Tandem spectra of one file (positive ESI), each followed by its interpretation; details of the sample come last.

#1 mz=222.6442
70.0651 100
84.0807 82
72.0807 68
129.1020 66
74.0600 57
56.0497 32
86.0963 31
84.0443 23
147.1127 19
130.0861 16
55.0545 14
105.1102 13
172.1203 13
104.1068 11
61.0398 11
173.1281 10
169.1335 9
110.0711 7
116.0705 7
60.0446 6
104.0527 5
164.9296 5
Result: Formula: undetermined. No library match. It comes off at 0.4 min.

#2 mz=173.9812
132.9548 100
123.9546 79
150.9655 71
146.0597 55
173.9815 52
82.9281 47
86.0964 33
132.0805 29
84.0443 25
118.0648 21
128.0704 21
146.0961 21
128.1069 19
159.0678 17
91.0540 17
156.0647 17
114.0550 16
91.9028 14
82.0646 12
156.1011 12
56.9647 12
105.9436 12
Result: Formula: undetermined. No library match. It comes off at 5.8 min.

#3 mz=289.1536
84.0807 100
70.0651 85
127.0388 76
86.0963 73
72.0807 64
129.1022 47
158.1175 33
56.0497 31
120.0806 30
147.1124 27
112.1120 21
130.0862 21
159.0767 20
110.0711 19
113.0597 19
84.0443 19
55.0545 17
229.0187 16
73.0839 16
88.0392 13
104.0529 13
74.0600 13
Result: Small ions: 158.1175 C8H16NO2+, 147.1124 C6H15N2O2+, 130.0862 C6H12NO2+, 129.1022 C6H13N2O+, 127.0388 C6H7O3+, 120.0806 C8H10N+, 113.0597 C6H9O2+, 112.1120 C7H14N+, 110.0711 C5H8N3+, 88.0392 C3H6NO2+, 86.0963 C5H12N+, 84.0807 C5H10N+, 84.0443 C4H6NO+, 74.0600 C3H8NO+, 72.0807 C4H10N+, 70.0651 C4H8N+, 56.0497 C3H6N+, 55.0545 C4H7+. Commonly read as 120.0806 (phenylalanine immonium), 110.0711 (histidine immonium), 86.0963 (leucine or isoleucine immonium), though other structures fit. Tentative formulas, best first: C16H21N2O3+ (85% of fragment height). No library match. It comes off at 1.6 min.

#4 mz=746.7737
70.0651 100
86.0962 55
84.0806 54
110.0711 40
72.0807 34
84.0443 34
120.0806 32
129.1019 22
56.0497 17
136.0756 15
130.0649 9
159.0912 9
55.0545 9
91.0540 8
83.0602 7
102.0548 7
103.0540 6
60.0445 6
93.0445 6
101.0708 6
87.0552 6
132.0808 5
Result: Tentative formulas, best first: C50H100NO2+ (76% of fragment height). If C50H100NO2+: fragments: 103.0540 C8H7+, 91.0540 C7H7+, 55.0545 C4H7+. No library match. It comes off at 2.5 min.

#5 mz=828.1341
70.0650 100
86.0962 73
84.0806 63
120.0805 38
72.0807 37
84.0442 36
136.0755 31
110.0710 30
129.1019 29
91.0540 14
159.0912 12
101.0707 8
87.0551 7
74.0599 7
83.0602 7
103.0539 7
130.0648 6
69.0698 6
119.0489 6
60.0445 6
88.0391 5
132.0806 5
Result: Small ions: 159.0912 C10H11N2+, 136.0755 C8H10NO+, 132.0806 C9H10N+, 130.0648 C9H8N+, 129.1019 C6H13N2O+, 120.0805 C8H10N+, 110.0710 C5H8N3+, 103.0539 C8H7+, 101.0707 C4H9N2O+, 91.0540 C7H7+, 88.0391 C3H6NO2+, 87.0551 C3H7N2O+, 86.0962 C5H12N+, 84.0806 C5H10N+, 84.0442 C4H6NO+, 83.0602 C4H7N2+, 74.0599 C3H8NO+, 72.0807 C4H10N+, 70.0650 C4H8N+, 69.0698 C5H9+, 60.0445 C2H6NO+. Commonly read as 136.0755 (tyrosine immonium), 120.0805 (phenylalanine immonium), 110.0710 (histidine immonium), though other structures fit. Formula: undetermined. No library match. It comes off at 2.5 min.

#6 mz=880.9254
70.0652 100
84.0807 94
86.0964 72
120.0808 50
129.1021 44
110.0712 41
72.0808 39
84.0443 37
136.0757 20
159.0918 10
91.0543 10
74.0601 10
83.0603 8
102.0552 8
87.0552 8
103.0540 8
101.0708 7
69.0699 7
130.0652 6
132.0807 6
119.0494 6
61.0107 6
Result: Small ions: 159.0918 C10H11N2+, 136.0757 C8H10NO+, 132.0807 C9H10N+, 130.0652 C9H8N+, 129.1021 C6H13N2O+, 120.0808 C8H10N+, 110.0712 C5H8N3+, 103.0540 C8H7+, 102.0552 C4H8NO2+, 101.0708 C4H9N2O+, 91.0543 C7H7+, 87.0552 C3H7N2O+, 86.0964 C5H12N+, 84.0807 C5H10N+, 84.0443 C4H6NO+, 83.0603 C4H7N2+, 74.0601 C3H8NO+, 72.0808 C4H10N+, 70.0652 C4H8N+, 69.0699 C5H9+. Commonly read as 136.0757 (tyrosine immonium), 120.0808 (phenylalanine immonium), 110.0712 (histidine immonium), though other structures fit. Formula: undetermined. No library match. It comes off at 6.0 min.

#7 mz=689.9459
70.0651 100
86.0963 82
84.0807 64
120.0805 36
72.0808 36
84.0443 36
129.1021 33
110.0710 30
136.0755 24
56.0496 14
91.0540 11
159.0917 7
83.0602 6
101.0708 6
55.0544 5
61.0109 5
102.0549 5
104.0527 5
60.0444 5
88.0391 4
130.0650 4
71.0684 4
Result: Small ions: 159.0917 C10H11N2+, 136.0755 C8H10NO+, 129.1021 C6H13N2O+, 120.0805 C8H10N+, 110.0710 C5H8N3+, 101.0708 C4H9N2O+, 91.0540 C7H7+, 86.0963 C5H12N+, 84.0807 C5H10N+, 84.0443 C4H6NO+, 83.0602 C4H7N2+, 72.0808 C4H10N+, 70.0651 C4H8N+, 56.0496 C3H6N+, 55.0544 C4H7+. Commonly read as 136.0755 (tyrosine immonium), 120.0805 (phenylalanine immonium), 110.0710 (histidine immonium), though other structures fit. Formula: undetermined. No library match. It comes off at 2.6 min.

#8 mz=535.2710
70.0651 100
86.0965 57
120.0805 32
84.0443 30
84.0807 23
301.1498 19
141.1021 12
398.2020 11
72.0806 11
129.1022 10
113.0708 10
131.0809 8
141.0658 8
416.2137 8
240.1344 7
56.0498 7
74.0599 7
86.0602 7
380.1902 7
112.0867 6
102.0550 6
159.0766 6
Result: Tentative composition C21H39N6O10+. Another ion of the same compound would help confirm this. Confidence 0.80. It comes off at 1.4 min.
Assigned peaks: 56.0498 C3H6N+ | 70.0651 C4H8N+ | 72.0806 C4H10N+ | 74.0599 C3H8NO+ | 84.0443 C4H6NO+ | 84.0807 C5H10N+ | 86.0602 C4H8NO+ | 86.0965 C5H12N+ | 102.0550 C4H8NO2+ | 112.0867 C5H10N3+ | 113.0708 C5H9N2O+ | 120.0805 C8H10N+ | 129.1022 C6H13N2O+ | 131.0809 C5H11N2O2+ | 141.0658 C6H9N2O2+ | 141.1021 C7H13N2O+ | 159.0766 C6H11N2O3+ | 240.1344 C11H18N3O3+ | 380.1902 C16H30NO9+ | 416.2137 C17H30N5O7+

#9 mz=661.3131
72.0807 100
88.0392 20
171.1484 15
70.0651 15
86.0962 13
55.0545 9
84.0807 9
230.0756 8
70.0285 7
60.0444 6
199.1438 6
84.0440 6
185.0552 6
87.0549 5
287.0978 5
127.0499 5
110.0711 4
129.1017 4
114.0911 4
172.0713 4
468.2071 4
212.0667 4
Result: Small ions: 88.0392 C3H6NO2+, 86.0962 C5H12N+, 84.0807 C5H10N+, 84.0440 C4H6NO+, 72.0807 C4H10N+, 70.0651 C4H8N+, 70.0285 C3H4NO+, 60.0444 C2H6NO+, 55.0545 C4H7+. Formula: undetermined. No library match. It comes off at 0.7 min.

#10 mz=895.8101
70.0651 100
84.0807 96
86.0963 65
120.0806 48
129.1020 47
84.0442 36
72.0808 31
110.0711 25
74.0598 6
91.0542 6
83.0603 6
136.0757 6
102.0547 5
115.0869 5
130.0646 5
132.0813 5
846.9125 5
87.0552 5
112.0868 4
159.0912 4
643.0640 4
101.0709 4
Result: Small ions: 136.0757 C8H10NO+, 129.1020 C6H13N2O+, 120.0806 C8H10N+, 110.0711 C5H8N3+, 102.0547 C4H8NO2+, 91.0542 C7H7+, 86.0963 C5H12N+, 84.0807 C5H10N+, 84.0442 C4H6NO+, 83.0603 C4H7N2+, 74.0598 C3H8NO+, 72.0808 C4H10N+, 70.0651 C4H8N+. Commonly read as 120.0806 (phenylalanine immonium), 110.0711 (histidine immonium), 86.0963 (leucine or isoleucine immonium), though other structures fit. Formula: undetermined. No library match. It comes off at 6.1 min.

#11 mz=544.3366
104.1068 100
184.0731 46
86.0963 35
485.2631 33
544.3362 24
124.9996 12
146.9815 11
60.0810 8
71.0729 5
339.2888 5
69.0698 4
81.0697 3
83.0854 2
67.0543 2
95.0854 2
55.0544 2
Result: Likely formula C26H52NO7P ([M+Na]+, ion C26H52NNaO7P+). Class: Glycerophospholipids. Confidence 0.81. It comes off at 3.4 min.
Assigned peaks: 60.0810 C3H10N+ | 86.0963 C5H12N+ | 104.1068 C5H14NO+ | 146.9815 C2H5NaO4P+ | 339.2888 C21H39O3+ | 485.2631 C23H43NaO7P+ (C3H9N lost) | 544.3362 precursor

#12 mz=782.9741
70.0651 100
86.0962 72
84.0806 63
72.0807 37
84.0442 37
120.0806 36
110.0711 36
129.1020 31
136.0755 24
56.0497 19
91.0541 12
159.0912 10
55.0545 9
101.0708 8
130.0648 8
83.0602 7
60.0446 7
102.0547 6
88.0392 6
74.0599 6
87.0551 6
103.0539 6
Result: Small ions: 159.0912 C10H11N2+, 136.0755 C8H10NO+, 130.0648 C9H8N+, 129.1020 C6H13N2O+, 120.0806 C8H10N+, 110.0711 C5H8N3+, 103.0539 C8H7+, 102.0547 C4H8NO2+, 101.0708 C4H9N2O+, 91.0541 C7H7+, 88.0392 C3H6NO2+, 87.0551 C3H7N2O+, 86.0962 C5H12N+, 84.0806 C5H10N+, 84.0442 C4H6NO+, 83.0602 C4H7N2+, 74.0599 C3H8NO+, 72.0807 C4H10N+, 70.0651 C4H8N+, 60.0446 C2H6NO+, 56.0497 C3H6N+, 55.0545 C4H7+. Commonly read as 136.0755 (tyrosine immonium), 120.0806 (phenylalanine immonium), 110.0711 (histidine immonium), though other structures fit. Formula: undetermined. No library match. It comes off at 2.5 min.

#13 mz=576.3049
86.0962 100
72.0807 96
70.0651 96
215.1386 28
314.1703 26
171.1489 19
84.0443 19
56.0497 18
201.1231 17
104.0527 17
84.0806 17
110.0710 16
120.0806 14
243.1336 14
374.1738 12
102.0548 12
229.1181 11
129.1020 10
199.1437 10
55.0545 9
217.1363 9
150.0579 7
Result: Likely formula C25H45N5O8S ([M+H]+, ion C25H46N5O8S+). Confidence 0.78. It comes off at 2.3 min.
Assigned peaks: 55.0545 C4H7+ | 56.0497 C3H6N+ | 70.0651 C4H8N+ | 72.0807 C4H10N+ | 84.0443 C4H6NO+ | 84.0806 C5H10N+ | 86.0962 C5H12N+ | 102.0548 C4H8NO2+ | 104.0527 C4H10NS+ | 110.0710 C5H8N3+ | 120.0806 C8H10N+ | 129.1020 C6H13N2O+ | 150.0579 C5H12NO2S+ | 171.1489 C9H19N2O+ | 199.1437 C10H19N2O2+ | 201.1231 C9H17N2O3+ | 215.1386 C10H19N2O3+ | 217.1363 C10H21N2OS+ | 229.1181 C10H17N2O4+ | 243.1336 C11H19N2O4+ | 314.1703 C14H24N3O5+ | 374.1738 C16H28N3O5S+

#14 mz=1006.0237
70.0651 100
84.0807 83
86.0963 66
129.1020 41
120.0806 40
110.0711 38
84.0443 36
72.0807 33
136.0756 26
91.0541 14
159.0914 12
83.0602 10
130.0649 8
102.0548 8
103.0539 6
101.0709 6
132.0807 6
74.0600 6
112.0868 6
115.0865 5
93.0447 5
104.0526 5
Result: Small ions: 159.0914 C10H11N2+, 136.0756 C8H10NO+, 132.0807 C9H10N+, 130.0649 C9H8N+, 129.1020 C6H13N2O+, 120.0806 C8H10N+, 115.0865 C5H11N2O+, 112.0868 C5H10N3+, 110.0711 C5H8N3+, 103.0539 C8H7+, 102.0548 C4H8NO2+, 101.0709 C4H9N2O+, 93.0447 C5H5N2+, 91.0541 C7H7+, 86.0963 C5H12N+, 84.0807 C5H10N+, 84.0443 C4H6NO+, 83.0602 C4H7N2+, 74.0600 C3H8NO+, 72.0807 C4H10N+, 70.0651 C4H8N+. Commonly read as 136.0756 (tyrosine immonium), 120.0806 (phenylalanine immonium), 110.0711 (histidine immonium), though other structures fit. Formula: undetermined. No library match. It comes off at 2.5 min.

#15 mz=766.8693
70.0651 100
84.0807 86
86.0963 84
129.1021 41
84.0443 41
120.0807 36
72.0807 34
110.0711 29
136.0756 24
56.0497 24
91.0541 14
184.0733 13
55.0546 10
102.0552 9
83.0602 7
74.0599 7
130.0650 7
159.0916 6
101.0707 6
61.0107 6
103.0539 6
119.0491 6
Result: Small ions: 159.0916 C10H11N2+, 136.0756 C8H10NO+, 130.0650 C9H8N+, 129.1021 C6H13N2O+, 120.0807 C8H10N+, 110.0711 C5H8N3+, 103.0539 C8H7+, 102.0552 C4H8NO2+, 101.0707 C4H9N2O+, 91.0541 C7H7+, 86.0963 C5H12N+, 84.0807 C5H10N+, 84.0443 C4H6NO+, 83.0602 C4H7N2+, 74.0599 C3H8NO+, 72.0807 C4H10N+, 70.0651 C4H8N+, 56.0497 C3H6N+, 55.0546 C4H7+. Commonly read as 136.0756 (tyrosine immonium), 120.0807 (phenylalanine immonium), 110.0711 (histidine immonium), though other structures fit. Formula: undetermined. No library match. It comes off at 5.9 min.

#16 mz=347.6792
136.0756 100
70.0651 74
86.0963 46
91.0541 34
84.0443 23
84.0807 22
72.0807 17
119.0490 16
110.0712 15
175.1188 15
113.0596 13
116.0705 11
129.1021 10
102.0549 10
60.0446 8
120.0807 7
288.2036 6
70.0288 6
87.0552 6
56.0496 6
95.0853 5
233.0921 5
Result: Small ions: 136.0756 C8H10NO+, 129.1021 C6H13N2O+, 120.0807 C8H10N+, 116.0705 C5H10NO2+, 113.0596 C6H9O2+, 110.0712 C5H8N3+, 102.0549 C4H8NO2+, 95.0853 C7H11+, 91.0541 C7H7+, 87.0552 C3H7N2O+, 86.0963 C5H12N+, 84.0807 C5H10N+, 84.0443 C4H6NO+, 72.0807 C4H10N+, 70.0651 C4H8N+, 70.0288 C3H4NO+, 60.0446 C2H6NO+, 56.0496 C3H6N+. Commonly read as 136.0756 (tyrosine immonium), 110.0712 (histidine immonium), 91.0541 (benzyl or tropylium), though other structures fit. Formula: undetermined. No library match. It comes off at 1.7 min.

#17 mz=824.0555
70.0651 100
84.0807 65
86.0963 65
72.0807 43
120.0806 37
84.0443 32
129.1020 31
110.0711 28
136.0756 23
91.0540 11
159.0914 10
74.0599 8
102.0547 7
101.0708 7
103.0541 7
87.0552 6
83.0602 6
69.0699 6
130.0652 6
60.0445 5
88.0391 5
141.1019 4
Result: Small ions: 159.0914 C10H11N2+, 136.0756 C8H10NO+, 130.0652 C9H8N+, 129.1020 C6H13N2O+, 120.0806 C8H10N+, 110.0711 C5H8N3+, 103.0541 C8H7+, 102.0547 C4H8NO2+, 101.0708 C4H9N2O+, 91.0540 C7H7+, 87.0552 C3H7N2O+, 86.0963 C5H12N+, 84.0807 C5H10N+, 84.0443 C4H6NO+, 83.0602 C4H7N2+, 74.0599 C3H8NO+, 72.0807 C4H10N+, 70.0651 C4H8N+, 69.0699 C5H9+, 60.0445 C2H6NO+. Commonly read as 136.0756 (tyrosine immonium), 120.0806 (phenylalanine immonium), 110.0711 (histidine immonium), though other structures fit. Formula: undetermined. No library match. It comes off at 2.5 min.

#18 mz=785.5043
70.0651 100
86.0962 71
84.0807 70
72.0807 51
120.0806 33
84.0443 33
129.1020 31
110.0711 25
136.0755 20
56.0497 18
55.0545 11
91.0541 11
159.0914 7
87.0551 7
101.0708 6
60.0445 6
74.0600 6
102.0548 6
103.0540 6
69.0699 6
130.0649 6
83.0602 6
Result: Small ions: 159.0914 C10H11N2+, 136.0755 C8H10NO+, 130.0649 C9H8N+, 129.1020 C6H13N2O+, 120.0806 C8H10N+, 110.0711 C5H8N3+, 103.0540 C8H7+, 102.0548 C4H8NO2+, 101.0708 C4H9N2O+, 91.0541 C7H7+, 87.0551 C3H7N2O+, 86.0962 C5H12N+, 84.0807 C5H10N+, 84.0443 C4H6NO+, 83.0602 C4H7N2+, 74.0600 C3H8NO+, 72.0807 C4H10N+, 70.0651 C4H8N+, 69.0699 C5H9+, 60.0445 C2H6NO+, 56.0497 C3H6N+, 55.0545 C4H7+. Commonly read as 136.0755 (tyrosine immonium), 120.0806 (phenylalanine immonium), 110.0711 (histidine immonium), though other structures fit. Formula: undetermined. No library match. It comes off at 2.5 min.

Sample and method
Source: Mus musculus
Acquired on: Q Exactive
Run details: material: stomach tissue; method: C8 reverse phase, positive ESI, Q Exactive Plus, ddMS2; stomach position: left; time: 12 days; health: Chagas disease (infected)
Data set: Mice GIMap Stomach Positive
